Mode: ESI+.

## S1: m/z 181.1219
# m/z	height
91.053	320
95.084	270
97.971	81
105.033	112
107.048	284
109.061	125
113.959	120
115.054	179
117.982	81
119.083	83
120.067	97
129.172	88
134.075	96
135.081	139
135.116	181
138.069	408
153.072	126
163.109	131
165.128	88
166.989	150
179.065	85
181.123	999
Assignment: Ion formula C11H17O2+; adduct and structure open. Eluted at 131 s.

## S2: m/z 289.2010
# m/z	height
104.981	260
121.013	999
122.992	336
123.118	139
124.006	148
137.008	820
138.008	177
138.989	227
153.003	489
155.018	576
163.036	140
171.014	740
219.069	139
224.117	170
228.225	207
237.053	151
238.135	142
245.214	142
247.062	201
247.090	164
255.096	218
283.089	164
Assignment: Small ions: 123.118 C9H15+. No confident formula. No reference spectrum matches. Eluted at 109 s.

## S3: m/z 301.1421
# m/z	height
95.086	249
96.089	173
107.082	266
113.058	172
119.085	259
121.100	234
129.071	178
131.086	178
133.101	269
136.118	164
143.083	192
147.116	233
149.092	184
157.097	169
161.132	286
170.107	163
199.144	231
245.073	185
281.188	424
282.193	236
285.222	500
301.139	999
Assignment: Tentative composition C13H21N2O6+. This spectrum alone may not be enough to confirm it. Eluted at 156 s.

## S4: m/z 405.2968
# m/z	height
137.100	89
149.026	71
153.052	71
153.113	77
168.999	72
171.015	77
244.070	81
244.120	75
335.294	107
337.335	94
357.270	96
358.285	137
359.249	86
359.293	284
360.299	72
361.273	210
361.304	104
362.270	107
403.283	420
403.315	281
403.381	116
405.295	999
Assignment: Neutral losses: CO2 to 361.304, CH2O2 to 359.293. No confident formula. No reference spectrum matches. Eluted at 174 s.

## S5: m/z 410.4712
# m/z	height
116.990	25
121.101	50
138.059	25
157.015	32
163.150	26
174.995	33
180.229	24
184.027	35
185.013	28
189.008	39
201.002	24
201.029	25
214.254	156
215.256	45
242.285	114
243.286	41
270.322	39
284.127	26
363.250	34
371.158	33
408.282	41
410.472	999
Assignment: Tentative composition C28H60N+. Eluted at 183 s.

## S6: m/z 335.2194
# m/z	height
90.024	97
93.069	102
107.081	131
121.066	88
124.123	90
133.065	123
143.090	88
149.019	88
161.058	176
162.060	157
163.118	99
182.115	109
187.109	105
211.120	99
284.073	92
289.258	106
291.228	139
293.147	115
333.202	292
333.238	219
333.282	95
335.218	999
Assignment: Tentative composition C18H32NaO4+. Eluted at 144 s.

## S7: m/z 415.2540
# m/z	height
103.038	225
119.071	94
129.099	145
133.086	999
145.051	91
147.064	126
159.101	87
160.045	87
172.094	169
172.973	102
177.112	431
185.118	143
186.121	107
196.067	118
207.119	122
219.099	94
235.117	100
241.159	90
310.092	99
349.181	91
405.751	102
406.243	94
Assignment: Tentatively Nonaethylene glycol, OCCOCCOCCOCCOCCOCCOCCOCCOCCO (C18H38O10, [M+H]+). Estimated probability 0.60. Eluted at 81 s.
Structure candidates for C18H38O10 [M+H]+, most likely first: Nonaethylene glycol, OCCOCCOCCOCCOCCOCCOCCOCCOCCO: 0.60 | other: 0.40
Peak formulas, by exact mass: 103.038: C4H7O3+ | 119.071: C5H11O3+ | 133.086: C6H13O3+ | 145.051: C6H9O4+ | 147.064: C6H11O4+ | 159.101: C8H15O3+ | 177.112: C8H17O4+ | 185.118: C10H17O3+ | 207.119: C16H15+

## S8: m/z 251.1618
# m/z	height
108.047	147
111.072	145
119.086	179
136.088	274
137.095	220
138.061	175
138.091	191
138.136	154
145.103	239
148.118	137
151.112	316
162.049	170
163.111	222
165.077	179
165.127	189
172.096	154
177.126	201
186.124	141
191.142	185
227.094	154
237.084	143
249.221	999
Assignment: Neutral losses: C2H4O2 to 191.142. No confident formula. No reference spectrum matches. Eluted at 116 s.

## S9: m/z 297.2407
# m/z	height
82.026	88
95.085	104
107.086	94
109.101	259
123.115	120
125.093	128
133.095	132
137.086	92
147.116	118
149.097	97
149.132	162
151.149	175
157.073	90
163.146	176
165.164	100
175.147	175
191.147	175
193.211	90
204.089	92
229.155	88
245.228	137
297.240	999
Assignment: Tentative composition C18H33O3+. Eluted at 167 s.

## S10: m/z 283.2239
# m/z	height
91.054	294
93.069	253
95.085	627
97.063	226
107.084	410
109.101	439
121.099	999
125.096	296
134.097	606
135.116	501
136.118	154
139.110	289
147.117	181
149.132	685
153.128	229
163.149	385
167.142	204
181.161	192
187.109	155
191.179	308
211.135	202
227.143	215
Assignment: Small ions: 163.149 C12H19+. Ranked ion formulas (unconfirmed): C17H31O3+, score 0.33. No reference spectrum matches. Eluted at 160 s.

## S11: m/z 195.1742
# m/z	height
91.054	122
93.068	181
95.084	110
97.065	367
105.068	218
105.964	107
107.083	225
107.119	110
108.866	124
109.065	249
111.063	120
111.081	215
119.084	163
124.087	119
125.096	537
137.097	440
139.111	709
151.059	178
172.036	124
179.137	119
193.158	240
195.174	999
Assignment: Likely formula C13H22O ([M+H]+, ion C13H23O+). Eluted at 155 s.

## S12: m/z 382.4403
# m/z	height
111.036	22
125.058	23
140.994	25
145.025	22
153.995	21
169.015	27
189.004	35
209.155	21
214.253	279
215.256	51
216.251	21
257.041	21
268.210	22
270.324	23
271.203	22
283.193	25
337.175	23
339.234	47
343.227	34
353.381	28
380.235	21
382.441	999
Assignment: [M]+ of C26H56N; a weak lead is Didodecyl-dimethylammonium, CCCCCCCCCCCC[N+](C)(C)CCCCCCCCCCCC or something close to it. Likely class: Organonitrogen compounds. Estimated probability 0.58. Eluted at 171 s.
Structure candidates for C26H56N [M]+, most likely first: Didodecyl-dimethylammonium, CCCCCCCCCCCC[N+](C)(C)CCCCCCCCCCCC: 0.31 | other: 0.69
Peak formulas, by exact mass: 214.253: C14H32N+ (loss of C12H24) | 382.441: C26H56N+ precursor

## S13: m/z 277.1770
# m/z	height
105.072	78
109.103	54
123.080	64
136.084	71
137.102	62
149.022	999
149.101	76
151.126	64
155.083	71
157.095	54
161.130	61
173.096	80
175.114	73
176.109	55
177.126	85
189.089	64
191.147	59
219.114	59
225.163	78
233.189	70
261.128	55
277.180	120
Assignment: Small ions: 109.103 C8H13+. Ranked ion formulas (unconfirmed): C17H25O3+, score 0.12. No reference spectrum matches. Eluted at 135 s.

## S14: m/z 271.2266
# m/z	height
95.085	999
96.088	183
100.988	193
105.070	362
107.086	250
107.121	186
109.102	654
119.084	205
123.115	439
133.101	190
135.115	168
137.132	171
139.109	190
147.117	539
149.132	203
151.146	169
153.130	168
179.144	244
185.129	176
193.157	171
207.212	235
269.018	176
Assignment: Tentative composition C16H31O3+. Estimated probability 0.60. Eluted at 148 s.
Structure candidates for C16H30O3 [M+H]+, most likely first: CC1(O)CCC2C(C)(C)C(O)CCC2(C)C1CCO: 0.14 | other: 0.86
Peak formulas, by exact mass: 95.085: C7H11+ (loss of C9H20O3) | 105.070: C8H9+ (loss of C8H22O3) | 107.086: C8H11+ (loss of C8H20O3) | 109.102: C8H13+ (loss of C8H18O3) | 119.084: C9H11+ (loss of C7H20O3) | 123.115: C9H15+ (loss of C7H16O3) | 133.101: C10H13+ (loss of C6H18O3) | 135.115: C10H15+ (loss of C6H16O3) | 137.132: C10H17+ (loss of C6H14O3) | 147.117: C11H15+ (loss of C5H16O3) | 149.132: C11H17+ (loss of C5H14O3) | 193.157: C13H21O+ (loss of C3H10O2) | 207.212: C15H27+ (loss of CH2O2 + H2O)

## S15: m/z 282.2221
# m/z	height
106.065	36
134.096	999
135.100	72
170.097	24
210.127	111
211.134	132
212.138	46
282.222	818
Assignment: Tentatively N-phenyl-4-(2,4,4-trimethylpentan-2-yl)aniline, CC(C)(C)CC(C)(C)c1ccc(Nc2ccccc2)cc1 (C20H27N, [M+H]+). Likely class: Benzene and substituted derivatives. Estimated probability 0.58. Eluted at 184 s.
Structure candidates for C20H27N [M+H]+, most likely first: N-phenyl-4-(2,4,4-trimethylpentan-2-yl)aniline, CC(C)(C)CC(C)(C)c1ccc(Nc2ccccc2)cc1: 0.58 | DBDPA, CC(C)(C)c1ccc(Nc2ccc(C(C)(C)C)cc2)cc1: 0.10 | 4-(2-methylheptan-2-yl)-N-phenylaniline, CCCCCC(C)(C)c1ccc(Nc2ccccc2)cc1: 0.06 | other: 0.26
Peak formulas, by exact mass: 134.096: C9H12N+ (loss of C11H16) | 210.127: C15H16N+ (loss of C5H12) | 282.222: C20H28N+ precursor

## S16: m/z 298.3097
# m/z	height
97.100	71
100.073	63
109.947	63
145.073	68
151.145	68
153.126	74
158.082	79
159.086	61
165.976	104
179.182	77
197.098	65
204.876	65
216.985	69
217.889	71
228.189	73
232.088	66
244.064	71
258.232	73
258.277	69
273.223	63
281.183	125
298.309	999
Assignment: Tentative composition C19H40NO+. Eluted at 397 s.

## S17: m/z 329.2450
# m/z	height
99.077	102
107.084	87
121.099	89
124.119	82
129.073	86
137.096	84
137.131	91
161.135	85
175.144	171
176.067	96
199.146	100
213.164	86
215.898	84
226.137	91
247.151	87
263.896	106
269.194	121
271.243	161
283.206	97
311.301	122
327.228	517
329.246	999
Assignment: No confident formula. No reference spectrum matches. Eluted at 173 s.

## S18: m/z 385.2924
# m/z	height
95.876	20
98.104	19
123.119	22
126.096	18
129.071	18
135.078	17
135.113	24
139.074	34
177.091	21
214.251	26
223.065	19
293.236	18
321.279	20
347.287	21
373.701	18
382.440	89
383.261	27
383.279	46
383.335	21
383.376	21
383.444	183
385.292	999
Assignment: Neutral losses: CH2O2 + H2O to 321.279. Small ions: 123.119 C9H15+. No confident formula. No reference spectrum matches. Eluted at 166 s.

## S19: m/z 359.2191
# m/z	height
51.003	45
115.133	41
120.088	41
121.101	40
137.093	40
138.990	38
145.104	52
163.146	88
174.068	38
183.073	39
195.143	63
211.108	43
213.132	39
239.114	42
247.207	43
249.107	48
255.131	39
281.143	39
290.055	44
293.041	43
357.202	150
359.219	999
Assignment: Tentative composition C20H32NaO4+. Eluted at 139 s.

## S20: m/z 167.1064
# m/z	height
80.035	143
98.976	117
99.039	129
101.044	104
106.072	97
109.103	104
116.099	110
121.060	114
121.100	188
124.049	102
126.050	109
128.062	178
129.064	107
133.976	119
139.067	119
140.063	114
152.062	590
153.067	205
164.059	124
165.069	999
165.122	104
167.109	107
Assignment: Tentative composition C10H15O2+. Much of the strong signal is not assigned to this ion. Eluted at 122 s.

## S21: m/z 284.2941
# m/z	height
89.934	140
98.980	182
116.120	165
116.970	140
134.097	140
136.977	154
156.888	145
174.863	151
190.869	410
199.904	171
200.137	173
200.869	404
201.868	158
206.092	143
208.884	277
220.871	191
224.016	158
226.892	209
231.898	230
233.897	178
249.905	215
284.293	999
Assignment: Tentative composition C18H38NO+. Much of the strong signal is not assigned to this ion. Eluted at 215 s.

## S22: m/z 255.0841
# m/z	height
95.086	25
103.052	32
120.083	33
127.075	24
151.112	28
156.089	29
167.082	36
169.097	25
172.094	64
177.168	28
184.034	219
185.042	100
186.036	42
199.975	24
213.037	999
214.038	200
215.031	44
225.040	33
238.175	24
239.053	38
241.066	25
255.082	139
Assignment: [M+H]+ of C16H14OS, probably 2-Isopropylthioxanthone, CC(C)c1ccc2sc3ccccc3c(=O)c2c1. Likely class: Benzothiophenes. Estimated probability 0.77. Eluted at 164 s.
Structure candidates for C16H14OS [M+H]+, most likely first: 2-Isopropylthioxanthone, CC(C)c1ccc2sc3ccccc3c(=O)c2c1: 0.77 | other: 0.23
Peak formulas, by exact mass: 185.042: C12H9S+ (loss of C4H6O) | 213.037: C13H9OS+ (loss of C3H6) | 255.082: C16H15OS+ precursor

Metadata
Instrument: maXis
Run type: blank
Title: Cave Bacteria Metabolic Profiling
